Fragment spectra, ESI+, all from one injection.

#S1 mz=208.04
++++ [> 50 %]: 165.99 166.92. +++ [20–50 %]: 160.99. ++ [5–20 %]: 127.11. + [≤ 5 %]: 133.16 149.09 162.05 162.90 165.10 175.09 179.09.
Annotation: Reads as inorganic or metal-containing ion. This scan alone may not settle the call. (p = 0.78). Eluted at 20.6 min.

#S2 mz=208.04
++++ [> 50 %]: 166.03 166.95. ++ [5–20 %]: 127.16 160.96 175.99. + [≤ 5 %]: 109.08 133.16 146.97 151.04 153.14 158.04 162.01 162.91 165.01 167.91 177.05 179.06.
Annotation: Reads as inorganic or metal-containing ion. This scan alone may not settle the call. (p = 0.74). Eluted at 21.0 min.

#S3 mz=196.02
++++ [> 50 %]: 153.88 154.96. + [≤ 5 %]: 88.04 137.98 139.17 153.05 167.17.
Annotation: Reads as inorganic or metal-containing ion. (p = 0.65). Eluted at 20.7 min.

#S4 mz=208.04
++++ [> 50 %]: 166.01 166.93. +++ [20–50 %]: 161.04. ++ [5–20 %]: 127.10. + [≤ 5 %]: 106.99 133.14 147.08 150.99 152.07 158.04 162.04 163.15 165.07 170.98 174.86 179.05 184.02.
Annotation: Reads as inorganic or metal-containing ion. This scan alone may not settle the call. (p = 0.77). Eluted at 20.7 min.

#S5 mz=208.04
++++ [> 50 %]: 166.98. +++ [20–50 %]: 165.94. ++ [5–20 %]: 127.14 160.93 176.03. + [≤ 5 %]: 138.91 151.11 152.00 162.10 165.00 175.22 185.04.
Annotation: Reads as inorganic or metal-containing ion. (p = 0.65). Eluted at 20.7 min.

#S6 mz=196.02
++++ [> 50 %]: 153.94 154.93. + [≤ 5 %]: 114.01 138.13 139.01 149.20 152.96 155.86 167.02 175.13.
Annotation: Reads as inorganic or metal-containing ion. This scan alone may not settle the call. (p = 0.57). Eluted at 21.0 min.

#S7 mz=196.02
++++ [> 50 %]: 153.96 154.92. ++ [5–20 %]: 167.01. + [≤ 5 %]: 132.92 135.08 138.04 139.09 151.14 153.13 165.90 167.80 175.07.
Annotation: Reads as inorganic or metal-containing ion. (p = 0.80). Eluted at 20.7 min.

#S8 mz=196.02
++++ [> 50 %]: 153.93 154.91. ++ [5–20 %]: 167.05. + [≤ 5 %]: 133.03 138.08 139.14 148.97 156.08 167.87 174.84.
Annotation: Reads as inorganic or metal-containing ion. This scan alone may not settle the call. (p = 0.78). Eluted at 21.0 min.

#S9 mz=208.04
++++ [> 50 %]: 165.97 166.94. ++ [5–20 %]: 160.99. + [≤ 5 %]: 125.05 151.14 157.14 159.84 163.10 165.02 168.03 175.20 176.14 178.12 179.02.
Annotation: Reads as inorganic or metal-containing ion. This scan alone may not settle the call. (p = 0.78). Eluted at 21.0 min.

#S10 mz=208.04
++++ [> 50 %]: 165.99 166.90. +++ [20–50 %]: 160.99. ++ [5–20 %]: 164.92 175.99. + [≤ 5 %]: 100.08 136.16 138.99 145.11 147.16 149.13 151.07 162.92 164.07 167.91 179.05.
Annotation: Reads as inorganic or metal-containing ion. This scan alone may not settle the call. (p = 0.78). Eluted at 21.0 min.

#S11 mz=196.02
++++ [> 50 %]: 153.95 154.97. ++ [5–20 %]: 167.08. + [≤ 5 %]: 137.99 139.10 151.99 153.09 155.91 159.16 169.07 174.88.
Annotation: Reads as inorganic or metal-containing ion. (p = 0.65). Eluted at 20.7 min.

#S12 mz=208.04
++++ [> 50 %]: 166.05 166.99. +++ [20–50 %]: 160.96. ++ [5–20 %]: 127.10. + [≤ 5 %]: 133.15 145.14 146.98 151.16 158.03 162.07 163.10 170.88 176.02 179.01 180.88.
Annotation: Reads as inorganic or metal-containing ion. This scan alone may not settle the call. (p = 0.78). Eluted at 21.0 min.

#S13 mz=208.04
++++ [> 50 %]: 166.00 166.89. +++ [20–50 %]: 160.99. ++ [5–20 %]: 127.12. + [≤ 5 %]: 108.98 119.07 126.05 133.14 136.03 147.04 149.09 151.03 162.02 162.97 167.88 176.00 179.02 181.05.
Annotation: Reads as inorganic or metal-containing ion. This scan alone may not settle the call. (p = 0.78). Eluted at 20.7 min.

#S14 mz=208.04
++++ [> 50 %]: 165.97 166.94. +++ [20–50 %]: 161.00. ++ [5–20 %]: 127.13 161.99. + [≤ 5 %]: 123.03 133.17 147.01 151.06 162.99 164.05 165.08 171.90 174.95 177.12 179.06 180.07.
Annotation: Reads as inorganic or metal-containing ion. This scan alone may not settle the call. (p = 0.73). Eluted at 20.6 min.

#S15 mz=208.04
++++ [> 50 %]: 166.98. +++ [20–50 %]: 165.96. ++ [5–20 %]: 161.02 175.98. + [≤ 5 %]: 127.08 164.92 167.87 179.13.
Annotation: Reads as inorganic or metal-containing ion. (p = 0.80). Eluted at 20.8 min.

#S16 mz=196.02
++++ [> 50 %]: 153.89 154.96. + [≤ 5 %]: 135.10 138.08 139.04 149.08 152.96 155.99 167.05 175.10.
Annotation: Reads as inorganic or metal-containing ion. This scan alone may not settle the call. (p = 0.78). Eluted at 20.7 min.

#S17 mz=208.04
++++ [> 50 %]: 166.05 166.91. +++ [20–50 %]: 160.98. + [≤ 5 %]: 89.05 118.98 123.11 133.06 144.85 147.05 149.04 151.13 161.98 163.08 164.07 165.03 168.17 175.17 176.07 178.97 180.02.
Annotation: Reads as inorganic or metal-containing ion. This scan alone may not settle the call. (p = 0.74). Eluted at 20.7 min.

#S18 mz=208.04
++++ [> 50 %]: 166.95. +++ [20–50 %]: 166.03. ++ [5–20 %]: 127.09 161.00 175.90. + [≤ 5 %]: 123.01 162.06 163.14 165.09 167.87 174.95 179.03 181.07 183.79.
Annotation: Reads as inorganic or metal-containing ion. This scan alone may not settle the call. (p = 0.73). Eluted at 20.7 min.

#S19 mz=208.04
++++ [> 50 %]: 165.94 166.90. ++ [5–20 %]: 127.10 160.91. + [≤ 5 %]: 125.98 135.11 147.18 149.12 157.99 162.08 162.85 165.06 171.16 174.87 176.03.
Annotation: Reads as inorganic or metal-containing ion. This scan alone may not settle the call. (p = 0.77). Eluted at 21.0 min.

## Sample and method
Source: Thalassiosira pseudonana
Mass spectrometer: Thermo Scientific LTQ FT Ultra
Preparation in this study: Extracts reconstituted in 90:10 water:acetonitrile; reverse-phase Synergi Fusion-RP column; LTQ FT Ultra, ESI positive, m/z 100-1000.
Extract: 90:10 water:acetonitrile
Method: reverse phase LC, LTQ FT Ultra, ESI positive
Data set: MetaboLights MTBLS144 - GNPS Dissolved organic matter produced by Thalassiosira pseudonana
